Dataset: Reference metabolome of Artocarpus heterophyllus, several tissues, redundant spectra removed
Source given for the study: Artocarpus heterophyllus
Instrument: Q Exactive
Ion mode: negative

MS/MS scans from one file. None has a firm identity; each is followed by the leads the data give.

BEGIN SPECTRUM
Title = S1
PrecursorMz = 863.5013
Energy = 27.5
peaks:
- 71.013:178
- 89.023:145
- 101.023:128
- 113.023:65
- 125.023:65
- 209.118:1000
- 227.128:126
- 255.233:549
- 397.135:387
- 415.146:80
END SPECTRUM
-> Tentative composition C43H75O17-.

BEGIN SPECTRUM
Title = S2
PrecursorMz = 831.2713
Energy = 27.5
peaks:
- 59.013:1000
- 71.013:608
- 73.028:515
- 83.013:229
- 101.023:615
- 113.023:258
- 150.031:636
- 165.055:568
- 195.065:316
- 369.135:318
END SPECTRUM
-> Low-mass fragments fit 150.031 C6H4N3O2-.

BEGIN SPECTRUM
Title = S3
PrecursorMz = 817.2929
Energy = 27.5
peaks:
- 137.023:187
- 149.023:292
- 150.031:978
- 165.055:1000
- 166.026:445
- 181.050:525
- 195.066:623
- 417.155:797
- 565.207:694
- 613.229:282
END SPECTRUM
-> Low-mass fragments fit 166.026 C6H4N3O3-, 150.031 C6H4N3O2-.

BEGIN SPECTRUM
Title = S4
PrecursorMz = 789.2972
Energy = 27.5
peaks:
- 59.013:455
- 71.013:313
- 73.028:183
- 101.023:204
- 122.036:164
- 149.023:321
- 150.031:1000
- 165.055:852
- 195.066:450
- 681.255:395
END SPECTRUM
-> Low-mass fragments fit 150.031 C6H4N3O2-, 122.036 C5H4N3O-.

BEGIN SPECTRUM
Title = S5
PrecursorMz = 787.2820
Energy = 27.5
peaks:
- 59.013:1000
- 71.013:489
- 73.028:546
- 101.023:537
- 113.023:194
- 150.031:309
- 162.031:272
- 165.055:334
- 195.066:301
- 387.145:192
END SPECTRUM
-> Low-mass fragments fit 150.031 C6H4N3O2-.

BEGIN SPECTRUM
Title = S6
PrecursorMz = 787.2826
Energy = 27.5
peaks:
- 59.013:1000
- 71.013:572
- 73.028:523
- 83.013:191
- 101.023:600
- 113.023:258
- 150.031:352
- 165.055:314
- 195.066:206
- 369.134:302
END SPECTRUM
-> Low-mass fragments fit 150.031 C6H4N3O2-.

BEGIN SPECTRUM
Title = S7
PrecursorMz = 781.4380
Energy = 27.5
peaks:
- 59.013:107
- 80.964:150
- 99.008:69
- 181.123:90
- 207.102:231
- 225.113:549 <C12H17O4->
- 243.124:82 <C12H19O5->
- 277.217:1000 <C18H29O2->
- 278.220:85
- 721.417:191 <C39H61O12->
END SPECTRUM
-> Tentative composition C41H65O14-. Confidence 0.58.

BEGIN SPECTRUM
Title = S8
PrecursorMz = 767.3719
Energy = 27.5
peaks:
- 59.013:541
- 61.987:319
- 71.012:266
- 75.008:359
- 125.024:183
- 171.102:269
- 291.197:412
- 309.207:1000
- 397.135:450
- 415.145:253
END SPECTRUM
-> Not annotated.

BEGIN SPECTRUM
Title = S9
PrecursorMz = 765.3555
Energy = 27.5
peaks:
- 59.013:505
- 71.013:483
- 89.023:265
- 101.023:359
- 209.118:464 <C12H17O3->
- 227.129:269 <C12H19O4->
- 307.191:1000 <C18H27O4->
- 397.135:600 <C15H25O12->
- 415.145:383
- 607.261:413 <C27H43O15->
END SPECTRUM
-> Tentative composition C35H57O18-. Confidence 0.63.

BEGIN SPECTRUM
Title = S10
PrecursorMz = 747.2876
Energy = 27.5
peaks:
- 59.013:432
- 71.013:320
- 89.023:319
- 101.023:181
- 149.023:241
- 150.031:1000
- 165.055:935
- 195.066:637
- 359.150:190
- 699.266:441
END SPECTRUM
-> Low-mass fragments fit 150.031 C6H4N3O2-.

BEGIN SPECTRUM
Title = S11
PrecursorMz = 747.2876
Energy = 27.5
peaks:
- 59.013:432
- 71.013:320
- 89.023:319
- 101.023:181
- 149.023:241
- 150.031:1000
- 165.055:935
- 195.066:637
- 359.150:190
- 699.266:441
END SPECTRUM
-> Low-mass fragments fit 150.031 C6H4N3O2-.

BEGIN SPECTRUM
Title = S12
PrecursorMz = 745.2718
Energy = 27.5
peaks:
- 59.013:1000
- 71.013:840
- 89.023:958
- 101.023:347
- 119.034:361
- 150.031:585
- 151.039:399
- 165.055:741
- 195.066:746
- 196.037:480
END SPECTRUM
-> Low-mass fragments fit 150.031 C6H4N3O2-.

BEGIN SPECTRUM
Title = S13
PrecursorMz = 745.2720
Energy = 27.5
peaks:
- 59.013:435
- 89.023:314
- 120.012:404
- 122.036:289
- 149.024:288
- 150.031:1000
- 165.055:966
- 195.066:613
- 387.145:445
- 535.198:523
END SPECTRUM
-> Low-mass fragments fit 150.031 C6H4N3O2-, 122.036 C5H4N3O-. Formula candidates: C38H41N4O12- (score 0.08, explains 90%).

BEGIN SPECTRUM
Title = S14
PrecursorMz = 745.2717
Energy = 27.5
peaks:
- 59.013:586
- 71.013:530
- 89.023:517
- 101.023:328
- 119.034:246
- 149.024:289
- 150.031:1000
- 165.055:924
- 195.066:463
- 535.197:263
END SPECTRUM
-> Low-mass fragments fit 150.031 C6H4N3O2-.

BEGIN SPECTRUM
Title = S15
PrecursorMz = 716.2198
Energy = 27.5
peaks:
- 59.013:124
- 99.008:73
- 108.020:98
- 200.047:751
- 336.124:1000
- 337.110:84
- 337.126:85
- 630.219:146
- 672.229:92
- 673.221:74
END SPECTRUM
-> Losses from the precursor: C3H2O3 to 630.219. Low-mass fragments fit 108.020 C4H2N3O-.
